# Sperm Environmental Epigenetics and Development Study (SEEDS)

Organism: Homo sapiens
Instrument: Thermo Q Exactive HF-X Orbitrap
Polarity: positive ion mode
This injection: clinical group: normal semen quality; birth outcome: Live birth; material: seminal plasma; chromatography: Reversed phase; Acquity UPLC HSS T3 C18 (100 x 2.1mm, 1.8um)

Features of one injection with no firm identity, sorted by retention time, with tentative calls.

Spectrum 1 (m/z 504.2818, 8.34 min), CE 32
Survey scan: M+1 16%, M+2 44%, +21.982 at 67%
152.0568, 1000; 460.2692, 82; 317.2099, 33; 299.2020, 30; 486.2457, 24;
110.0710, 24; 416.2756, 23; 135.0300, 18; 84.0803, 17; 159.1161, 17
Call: Ion C25H38N5O6+, likely [M+H]+ of C25H37N5O6; structure open. Class: Fatty Acyls. (p = 0.75).
Assigned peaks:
  152.0568 C5H6N5O+
Chance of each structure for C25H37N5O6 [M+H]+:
  O=C(CCCCCCC1C(=O)CC(O)C1C=CC(O)CCCCCO)Nc1nc2[nH]cnc2c(=O)[nH]1 (in silico) 14%
  none of these 86%

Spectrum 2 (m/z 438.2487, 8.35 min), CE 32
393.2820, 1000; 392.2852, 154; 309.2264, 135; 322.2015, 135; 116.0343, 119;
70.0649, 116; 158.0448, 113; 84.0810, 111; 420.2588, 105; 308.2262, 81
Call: Ion formula probably C23H36NO7+. This scan alone may not settle the call. The spectrum may be mixed.

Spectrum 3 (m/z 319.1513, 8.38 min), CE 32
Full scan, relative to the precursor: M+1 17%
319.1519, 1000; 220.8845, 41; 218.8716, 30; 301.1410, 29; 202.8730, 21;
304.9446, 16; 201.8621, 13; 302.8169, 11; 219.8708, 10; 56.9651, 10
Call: Ion formula probably C16H24NaO5+. This scan alone may not settle the call.

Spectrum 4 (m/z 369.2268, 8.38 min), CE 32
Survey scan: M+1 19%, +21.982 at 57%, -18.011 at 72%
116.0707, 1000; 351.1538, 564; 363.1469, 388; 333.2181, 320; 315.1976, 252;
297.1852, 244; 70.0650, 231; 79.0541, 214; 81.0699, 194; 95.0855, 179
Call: Low-mass fragments fit 116.0707 C5H10NO2+, 95.0855 C7H11+, 81.0699 C6H9+, 79.0541 C6H7+, 70.0650 C4H8N+. No confident formula. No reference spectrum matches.

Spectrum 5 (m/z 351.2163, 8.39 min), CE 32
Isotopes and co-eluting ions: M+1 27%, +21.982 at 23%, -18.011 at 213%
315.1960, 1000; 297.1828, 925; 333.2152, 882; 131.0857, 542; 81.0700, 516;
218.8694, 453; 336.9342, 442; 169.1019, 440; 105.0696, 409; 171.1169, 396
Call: Losses from the precursor: 2 H2O to 315.1960. Low-mass fragments fit 171.1169 C13H15+, 169.1019 C13H13+, 131.0857 C10H11+, 105.0696 C8H9+, 81.0700 C6H9+. No confident formula. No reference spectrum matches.

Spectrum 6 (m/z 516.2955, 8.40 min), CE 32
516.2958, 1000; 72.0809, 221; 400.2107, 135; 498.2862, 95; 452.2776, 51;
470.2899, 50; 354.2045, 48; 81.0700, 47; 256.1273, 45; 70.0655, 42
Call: Ion formula probably C29H42NO7+. (p = 0.50) The spectrum may be mixed.
Assigned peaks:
  70.0655 C4H8N+
  72.0809 C4H10N+
  81.0700 C6H9+
  354.2045 C19H30O6+•
  400.2107 C23H30NO5+
  452.2776 C25H40O7+•
  470.2899 C28H40NO5+ (loss of CH2O2)
  498.2862 C29H40NO6+ (loss of H2O)
  516.2958 C29H42NO7+ precursor
Chance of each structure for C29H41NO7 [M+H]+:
  CCC(C)C(C(=O)O)N1Cc2c(cc(O)c3c2OC2(C3)C(C)CCC3C(C)(C)C(O)C(O)CC32C)C1=O 12%
  none of these 88%

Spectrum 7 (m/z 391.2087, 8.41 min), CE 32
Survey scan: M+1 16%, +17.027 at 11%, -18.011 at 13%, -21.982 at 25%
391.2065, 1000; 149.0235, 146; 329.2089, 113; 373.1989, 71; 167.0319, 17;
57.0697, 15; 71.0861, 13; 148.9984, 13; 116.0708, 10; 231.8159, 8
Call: Losses from the precursor: H2O to 373.1989. Low-mass fragments fit 116.0708 C5H10NO2+, 71.0861 C5H11+, 57.0697 C4H9+. Ranked ion formulas (unconfirmed): C20H32NaO6+ (score 0.41, explains 82%). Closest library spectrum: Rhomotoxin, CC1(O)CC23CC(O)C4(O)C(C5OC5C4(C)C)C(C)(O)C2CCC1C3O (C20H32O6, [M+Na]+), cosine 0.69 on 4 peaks; too weak to name it.

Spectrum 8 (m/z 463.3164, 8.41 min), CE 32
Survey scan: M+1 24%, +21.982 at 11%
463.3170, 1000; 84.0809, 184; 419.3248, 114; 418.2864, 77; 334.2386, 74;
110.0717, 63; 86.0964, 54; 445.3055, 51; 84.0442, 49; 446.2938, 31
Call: Ion formula probably C26H43N2O5+. This scan alone may not settle the call. (p = 0.82).
Assigned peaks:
  84.0442 C4H6NO+
  84.0809 C5H10N+
  86.0964 C5H12N+
  334.2386 C20H32NO3+
  445.3055 C26H41N2O4+ (loss of H2O)
  463.3170 C26H43N2O5+ precursor

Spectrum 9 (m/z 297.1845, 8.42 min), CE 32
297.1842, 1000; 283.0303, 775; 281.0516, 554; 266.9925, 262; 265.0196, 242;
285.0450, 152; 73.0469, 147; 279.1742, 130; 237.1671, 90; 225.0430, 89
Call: Composition C20H25O2+; not identified further. May be an in-source fragment. Much of the strong signal is not assigned to this ion. The spectrum may be mixed.

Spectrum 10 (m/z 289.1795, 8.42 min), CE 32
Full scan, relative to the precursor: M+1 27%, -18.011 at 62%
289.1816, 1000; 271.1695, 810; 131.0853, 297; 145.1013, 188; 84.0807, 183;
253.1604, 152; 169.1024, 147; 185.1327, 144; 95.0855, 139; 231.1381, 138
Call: Losses from the precursor: H2O to 271.1695. Low-mass fragments fit 145.1013 C11H13+, 131.0853 C10H11+, 95.0855 C7H11+, 84.0807 C5H10N+. No confident formula. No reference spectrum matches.

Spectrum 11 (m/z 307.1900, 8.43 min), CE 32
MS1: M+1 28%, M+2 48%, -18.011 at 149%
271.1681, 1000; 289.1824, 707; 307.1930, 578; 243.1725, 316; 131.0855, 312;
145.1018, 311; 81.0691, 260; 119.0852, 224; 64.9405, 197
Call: Losses from the precursor: 2 H2O to 271.1681. Low-mass fragments fit 145.1018 C11H13+, 131.0855 C10H11+, 119.0852 C9H11+. No confident formula. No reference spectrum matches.

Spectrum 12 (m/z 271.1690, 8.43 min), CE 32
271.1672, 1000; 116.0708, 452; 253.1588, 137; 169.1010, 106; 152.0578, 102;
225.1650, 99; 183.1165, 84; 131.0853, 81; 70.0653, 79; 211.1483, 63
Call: Losses from the precursor: H2O to 253.1588. Low-mass fragments fit 169.1010 C13H13+, 131.0853 C10H11+, 70.0653 C4H8N+. No confident formula. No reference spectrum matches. The spectrum may be mixed.

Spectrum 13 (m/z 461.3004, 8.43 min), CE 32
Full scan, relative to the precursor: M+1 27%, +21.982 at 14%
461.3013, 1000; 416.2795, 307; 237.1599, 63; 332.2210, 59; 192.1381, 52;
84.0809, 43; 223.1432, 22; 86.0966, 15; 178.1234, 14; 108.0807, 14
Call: Ion formula probably C26H41N2O5+. This scan alone may not settle the call. (p = 0.81).
Assigned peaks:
  84.0809 C5H10N+
  86.0966 C5H12N+
  108.0807 C7H10N+
  178.1234 C11H16NO+
  192.1381 C12H18NO+
  237.1599 C13H21N2O2+
  332.2210 C20H30NO3+
  416.2795 C25H38NO4+ (loss of CH3NO)
  461.3013 C26H41N2O5+ precursor

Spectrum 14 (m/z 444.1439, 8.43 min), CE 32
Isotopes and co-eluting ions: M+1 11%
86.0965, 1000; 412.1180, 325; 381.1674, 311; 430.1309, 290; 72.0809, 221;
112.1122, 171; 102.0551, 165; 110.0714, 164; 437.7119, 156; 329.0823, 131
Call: Losses from the precursor: CH4O to 412.1180. Low-mass fragments fit 112.1122 C7H14N+, 110.0714 C5H8N3+, 102.0551 C4H8NO2+, 86.0965 C5H12N+, 72.0809 C4H10N+. No confident formula. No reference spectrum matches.

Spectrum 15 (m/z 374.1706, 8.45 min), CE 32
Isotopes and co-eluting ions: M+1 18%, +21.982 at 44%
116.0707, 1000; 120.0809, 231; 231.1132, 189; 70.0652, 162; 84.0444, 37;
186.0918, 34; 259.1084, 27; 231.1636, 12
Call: Tentatively O=C1CCC(C(=O)NC(Cc2ccccc2)C(=O)N2CCCC2C(=O)O)N1 or a related isomer (C19H23N3O5, [M+H]+). (p = 0.62).
Assigned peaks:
  70.0652 C4H8N+
  116.0707 C5H10NO2+
  120.0809 C8H10N+
  231.1132 C13H15N2O2+
Chance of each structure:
  O=C1CCC(C(=O)NC(Cc2ccccc2)C(=O)N2CCCC2C(=O)O)N1 as [M+H]+ 62%
  Glu-Phe-Pro, NC(CCC(=O)O)C(=O)NC(Cc1ccccc1)C(=O)N1CCCC1C(=O)O as [M+H-H2O]+ 8%
  none of these 30%

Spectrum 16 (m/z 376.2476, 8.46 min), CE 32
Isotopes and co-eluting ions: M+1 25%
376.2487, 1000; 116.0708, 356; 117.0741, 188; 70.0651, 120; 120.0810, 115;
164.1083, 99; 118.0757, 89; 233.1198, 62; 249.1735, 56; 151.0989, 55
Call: Composition C22H34NO4+; not identified further. This scan alone may not settle the call. (p = 0.98).
Assigned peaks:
  70.0651 C4H8N+
  116.0708 C5H10NO2+
  120.0810 C8H10N+
  151.0989 C9H13NO+•
  249.1735 C15H23NO2+•
  376.2487 C22H34NO4+ precursor

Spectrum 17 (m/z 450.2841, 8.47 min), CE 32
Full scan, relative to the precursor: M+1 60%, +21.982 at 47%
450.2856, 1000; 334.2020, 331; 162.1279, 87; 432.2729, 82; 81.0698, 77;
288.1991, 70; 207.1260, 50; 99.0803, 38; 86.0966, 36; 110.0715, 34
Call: Ion formula probably C25H40NO6+. (p = 0.83).
Assigned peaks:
  81.0698 C6H9+
  86.0966 C5H12N+
  99.0803 C6H11O+
  162.1279 C11H16N+
  207.1260 C12H17NO2+•
  334.2020 C19H28NO4+
  450.2856 C25H40NO6+ precursor

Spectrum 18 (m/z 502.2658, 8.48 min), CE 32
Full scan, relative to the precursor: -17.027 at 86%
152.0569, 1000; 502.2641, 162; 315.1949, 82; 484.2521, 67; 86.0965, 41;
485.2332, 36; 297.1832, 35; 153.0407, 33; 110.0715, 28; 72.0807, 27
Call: Ion formula probably C25H36N5O6+. (p = 0.66).
Assigned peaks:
  86.0965 C5H12N+
  152.0569 C5H6N5O+
  315.1949 C20H27O3+
  502.2641 C25H36N5O6+ precursor
Chance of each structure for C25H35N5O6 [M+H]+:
  O=C(CCCC=CCC1C(=O)CC(O)C1C=CC(O)CCCCCO)Nc1nc2[nH]cnc2c(=O)[nH]1 (in silico) 12%
  none of these 88%

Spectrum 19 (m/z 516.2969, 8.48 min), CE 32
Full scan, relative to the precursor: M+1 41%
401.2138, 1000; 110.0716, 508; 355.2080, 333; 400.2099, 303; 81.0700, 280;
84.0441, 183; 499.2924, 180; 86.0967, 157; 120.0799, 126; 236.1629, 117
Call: Ion formula probably C29H42NO7+. This scan alone may not settle the call.

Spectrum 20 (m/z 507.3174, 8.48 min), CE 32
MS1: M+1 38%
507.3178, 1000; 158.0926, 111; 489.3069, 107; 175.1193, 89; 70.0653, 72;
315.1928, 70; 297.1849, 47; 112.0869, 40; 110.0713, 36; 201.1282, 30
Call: Ion C26H43N4O6+, likely [M+H]+ of C26H42N4O6; structure open. (p = 0.81).
Assigned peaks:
  70.0653 C4H8N+
  110.0713 C5H8N3+
  112.0869 C5H10N3+
  158.0926 C6H12N3O2+
  175.1193 C6H15N4O2+
  201.1282 C14H17O+
  297.1849 C20H25O2+
  315.1928 C15H27N2O5+
  489.3069 C26H41N4O5+ (loss of H2O)
  507.3178 C26H43N4O6+ precursor

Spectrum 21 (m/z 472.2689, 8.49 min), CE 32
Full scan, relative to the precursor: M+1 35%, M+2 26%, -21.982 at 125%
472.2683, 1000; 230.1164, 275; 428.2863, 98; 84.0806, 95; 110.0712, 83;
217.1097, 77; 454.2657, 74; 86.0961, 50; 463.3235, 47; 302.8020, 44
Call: Low-mass fragments fit 110.0712 C5H8N3+, 86.0961 C5H12N+, 84.0806 C5H10N+. No confident formula. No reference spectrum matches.

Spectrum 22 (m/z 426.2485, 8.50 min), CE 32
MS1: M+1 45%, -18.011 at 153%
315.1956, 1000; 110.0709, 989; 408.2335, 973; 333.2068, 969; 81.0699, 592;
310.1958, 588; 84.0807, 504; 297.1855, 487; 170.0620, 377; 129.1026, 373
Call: Ion formula probably C22H36NO7+.

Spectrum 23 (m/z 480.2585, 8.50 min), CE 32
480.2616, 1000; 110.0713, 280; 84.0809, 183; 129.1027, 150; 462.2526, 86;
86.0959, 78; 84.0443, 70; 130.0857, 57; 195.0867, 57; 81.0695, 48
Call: Ion formula probably C25H38NO8+. This scan alone may not settle the call. The spectrum may be mixed.

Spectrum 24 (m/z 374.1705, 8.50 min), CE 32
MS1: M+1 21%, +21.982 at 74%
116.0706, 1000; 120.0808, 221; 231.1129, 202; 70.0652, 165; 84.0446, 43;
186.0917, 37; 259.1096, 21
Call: Tentatively O=C1CCC(C(=O)NC(Cc2ccccc2)C(=O)N2CCCC2C(=O)O)N1 or a related isomer (C19H23N3O5, [M+H]+). (p = 0.62).
Assigned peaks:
  70.0652 C4H8N+
  84.0446 C4H6NO+
  116.0706 C5H10NO2+
  120.0808 C8H10N+
  231.1129 C13H15N2O2+
Chance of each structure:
  O=C1CCC(C(=O)NC(Cc2ccccc2)C(=O)N2CCCC2C(=O)O)N1 as [M+H]+ 62%
  Glu-Phe-Pro, NC(CCC(=O)O)C(=O)NC(Cc1ccccc1)C(=O)N1CCCC1C(=O)O as [M+H-H2O]+ 8%
  none of these 30%

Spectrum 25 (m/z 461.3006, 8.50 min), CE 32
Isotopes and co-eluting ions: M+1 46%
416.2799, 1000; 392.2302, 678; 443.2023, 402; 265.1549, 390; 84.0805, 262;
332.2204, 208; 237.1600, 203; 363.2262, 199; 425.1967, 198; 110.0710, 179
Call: Ion formula probably C26H41N2O5+. This scan alone may not settle the call. (p = 0.81).
Assigned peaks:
  84.0805 C5H10N+
  237.1600 C13H21N2O2+
  265.1549 C14H21N2O3+
  392.2302 C21H32N2O5+•
  416.2799 C25H38NO4+ (loss of CH3NO)

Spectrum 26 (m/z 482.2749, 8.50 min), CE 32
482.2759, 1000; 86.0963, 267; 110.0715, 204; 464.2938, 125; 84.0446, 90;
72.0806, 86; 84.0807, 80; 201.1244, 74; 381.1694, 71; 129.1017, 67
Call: Ion formula probably C25H40NO8+. This scan alone may not settle the call. (p = 0.76) The spectrum may be mixed.
Assigned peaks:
  72.0806 C4H10N+
  84.0446 C4H6NO+
  84.0807 C5H10N+
  86.0963 C5H12N+
  482.2759 C25H40NO8+ precursor

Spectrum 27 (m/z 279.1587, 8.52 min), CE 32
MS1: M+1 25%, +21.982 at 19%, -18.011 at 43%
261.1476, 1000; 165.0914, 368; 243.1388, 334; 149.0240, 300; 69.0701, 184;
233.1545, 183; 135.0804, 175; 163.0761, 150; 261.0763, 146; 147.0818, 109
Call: Ion C16H23O4+, likely [M+H]+ of C16H22O4; structure open. (p = 0.84).
Assigned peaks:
  69.0701 C5H9+
  135.0804 C9H11O+
  149.0240 C8H5O3+
  163.0761 C10H11O2+
  165.0914 C10H13O2+
  233.1545 C15H21O2+ (loss of CH2O2)
  243.1388 C16H19O2+ (loss of 2 H2O)
Chance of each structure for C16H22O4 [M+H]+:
  7-oxobrefeldin A, CC1CCCC=CC2CC(=O)CC2C(O)C=CC(=O)O1 5%
  CC1=C(C)C(=O)C(CCCCCCC(=O)O)=C(C)C1=O 5%
  none of these 90%

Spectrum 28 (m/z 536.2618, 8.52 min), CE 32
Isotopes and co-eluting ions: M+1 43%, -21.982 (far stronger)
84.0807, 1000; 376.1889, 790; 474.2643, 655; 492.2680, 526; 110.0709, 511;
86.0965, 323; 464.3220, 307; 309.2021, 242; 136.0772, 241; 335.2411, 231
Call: Ion formula probably C29H39NNaO7+. Another ion of the same compound would help confirm this. (p = 0.81).
Assigned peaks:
  84.0807 C5H10N+
  86.0965 C5H12N+
  376.1889 C22H27NNaO3+

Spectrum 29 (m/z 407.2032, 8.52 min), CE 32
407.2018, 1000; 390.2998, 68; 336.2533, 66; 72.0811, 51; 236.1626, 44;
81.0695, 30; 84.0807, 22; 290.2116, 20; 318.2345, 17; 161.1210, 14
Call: Low-mass fragments fit 84.0807 C5H10N+, 81.0695 C6H9+, 72.0811 C4H10N+. No confident formula. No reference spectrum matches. The spectrum may be mixed.

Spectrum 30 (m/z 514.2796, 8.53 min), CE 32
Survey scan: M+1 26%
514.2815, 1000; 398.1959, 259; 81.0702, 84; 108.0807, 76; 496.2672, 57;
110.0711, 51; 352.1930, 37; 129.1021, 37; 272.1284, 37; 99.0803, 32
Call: Ion formula probably C29H40NO7+. (p = 0.81).
Assigned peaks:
  81.0702 C6H9+
  99.0803 C6H11O+
  108.0807 C7H10N+
  272.1284 C16H18NO3+
  398.1959 C23H28NO5+
  514.2815 C29H40NO7+ precursor

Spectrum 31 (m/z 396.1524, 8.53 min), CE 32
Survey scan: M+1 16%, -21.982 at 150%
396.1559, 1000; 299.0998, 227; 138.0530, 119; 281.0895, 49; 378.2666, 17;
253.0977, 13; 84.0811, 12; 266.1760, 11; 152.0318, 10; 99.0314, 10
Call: Low-mass fragments fit 84.0811 C5H10N+. Ranked ion formulas (unconfirmed): C19H23N3NaO5+ (score 0.14, explains 86%). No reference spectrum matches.

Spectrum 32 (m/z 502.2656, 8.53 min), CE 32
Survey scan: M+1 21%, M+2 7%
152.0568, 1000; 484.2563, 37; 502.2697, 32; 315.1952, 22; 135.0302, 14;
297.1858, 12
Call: Ion formula probably C25H36N5O6+. (p = 0.66).
Assigned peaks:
  152.0568 C5H6N5O+
  502.2697 C25H36N5O6+ precursor
Chance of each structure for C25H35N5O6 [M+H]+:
  O=C(CCCC=CCC1C(=O)CC(O)C1C=CC(O)CCCCCO)Nc1nc2[nH]cnc2c(=O)[nH]1 (in silico) 12%
  none of these 88%

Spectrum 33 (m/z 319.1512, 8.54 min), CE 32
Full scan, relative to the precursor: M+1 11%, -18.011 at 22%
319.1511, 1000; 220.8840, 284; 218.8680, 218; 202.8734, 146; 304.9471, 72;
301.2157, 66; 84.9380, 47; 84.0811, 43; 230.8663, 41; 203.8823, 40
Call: Low-mass fragments fit 84.0811 C5H10N+. No confident formula. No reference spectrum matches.

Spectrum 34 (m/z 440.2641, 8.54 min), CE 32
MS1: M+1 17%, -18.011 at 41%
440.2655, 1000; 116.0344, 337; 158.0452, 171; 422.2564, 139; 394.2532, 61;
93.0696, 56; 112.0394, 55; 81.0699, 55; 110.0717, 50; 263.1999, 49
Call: Ion formula probably C23H38NO7+. (p = 0.86).
Assigned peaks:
  81.0699 C6H9+
  93.0696 C7H9+
  112.0394 C5H6NO2+
  116.0344 C4H6NO3+
  158.0452 C6H8NO4+
  263.1999 C17H27O2+
  440.2655 C23H38NO7+ precursor
